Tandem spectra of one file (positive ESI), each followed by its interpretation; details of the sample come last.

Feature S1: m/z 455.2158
215.1434/100 "C15H19O+"
183.1172/42 "C14H15+"
229.1223/33 "C15H17O2+"
436.2325/25
70.0720/18
244.1328/18 "C15H18NO2+"
266.1278/17
323.1483/16
118.0917/15
211.1114/15 "C15H15O+"
Result: Best ion formula, uncertain: C20H31N4O8+. This spectrum alone may not be enough to confirm it. Eluted at 2.4 min.
Ranked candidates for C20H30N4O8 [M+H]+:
10% CC(C)C(NC(=O)C1CCCN1C(=O)C(CCC(=O)O)NC(=O)C1CCC(=O)N1)C(=O)O (in silico)
90% none of these

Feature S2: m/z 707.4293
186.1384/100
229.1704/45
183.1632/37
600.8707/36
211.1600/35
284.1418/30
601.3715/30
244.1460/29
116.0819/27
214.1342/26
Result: No confident formula. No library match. Eluted at 3.7 min.

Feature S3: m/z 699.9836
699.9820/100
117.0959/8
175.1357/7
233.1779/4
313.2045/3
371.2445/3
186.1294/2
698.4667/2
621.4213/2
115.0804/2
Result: No confident formula. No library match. Eluted at 7.4 min.

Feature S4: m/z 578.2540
129.1070/100
183.1532/90
316.1896/73
182.0491/66
215.1428/50 "C15H19O+"
229.1582/46 "C16H21O+"
211.1478/40 "C16H19+"
263.0739/38
240.1382/21
332.1293/17
Result: Likely formula C23H39N5O10S ([M+H]+, ion C23H40N5O10S+). A better scan would help confirm this. Eluted at 1.3 min.

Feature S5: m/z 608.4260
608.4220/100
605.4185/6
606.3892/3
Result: Best ion formula, uncertain: C36H60NNaO3P+. Another ion of the same compound would help confirm this. Eluted at 9.2 min.

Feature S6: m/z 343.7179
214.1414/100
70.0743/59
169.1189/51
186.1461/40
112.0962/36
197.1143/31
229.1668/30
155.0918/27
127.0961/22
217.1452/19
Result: No confident formula. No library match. Eluted at 3.3 min.

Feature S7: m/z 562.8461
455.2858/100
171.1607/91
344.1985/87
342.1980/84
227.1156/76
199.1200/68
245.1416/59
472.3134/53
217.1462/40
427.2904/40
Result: No confident formula. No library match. Eluted at 3.8 min.

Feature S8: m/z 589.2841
187.1121/100 "C13H15O+"
286.1058/37
244.1329/22 "C15H18NO2+"
304.1171/20
385.1768/20 "C21H25N2O5+"
375.1884/16
403.1839/14
215.1439/13 "C15H19O+"
188.1156/10
357.1796/9
Result: Best ion formula, uncertain: C24H41N6O11+. Eluted at 2.3 min.

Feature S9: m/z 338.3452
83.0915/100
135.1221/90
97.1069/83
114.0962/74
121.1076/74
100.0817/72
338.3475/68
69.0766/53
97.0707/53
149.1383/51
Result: No confident formula. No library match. Eluted at 8.1 min.

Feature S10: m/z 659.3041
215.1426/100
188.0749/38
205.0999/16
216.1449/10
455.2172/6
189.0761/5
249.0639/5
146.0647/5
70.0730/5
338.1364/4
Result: No confident formula. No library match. Eluted at 2.0 min.

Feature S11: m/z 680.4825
551.3290/100 "C34H48O4P+"
607.3937/95 "C38H56O4P+"
495.2661/92 "C30H40O4P+"
663.4542/50 "C42H64O4P+"
552.3332/48
608.3954/39
496.2708/32
664.4577/28
677.4114/22
157.1253/21
Result: [M+NH4]+ of C42H63O4P, probably Tris(2,4-di-tert-butylphenyl)phosphate, CC(C)(C)c1ccc(OP(=O)(Oc2ccc(C(C)(C)C)cc2C(C)(C)C)Oc2ccc(C(C)(C)C)cc2C(C)(C)C)c(C(C)(C)C)c1. Class: Organic phosphoric acids and derivatives. Eluted at 8.1 min.
Ranked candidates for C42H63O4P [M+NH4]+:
82% Tris(2,4-di-tert-butylphenyl)phosphate, CC(C)(C)c1ccc(OP(=O)(Oc2ccc(C(C)(C)C)cc2C(C)(C)C)Oc2ccc(C(C)(C)C)cc2C(C)(C)C)c(C(C)(C)C)c1
18% none of these

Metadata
Sample origin: Staphylococcus aureus
MS platform: maXis
Preparation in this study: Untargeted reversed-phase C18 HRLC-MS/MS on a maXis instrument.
Sample: medium: RPMI; method: RP-C18 untargeted LC-MS/MS, maXis
Dataset: UCSD U01 iARM Set01 COM01 RPMI Metabolomics Untargeted RP-C18
Tags: UCSD U01
Accession: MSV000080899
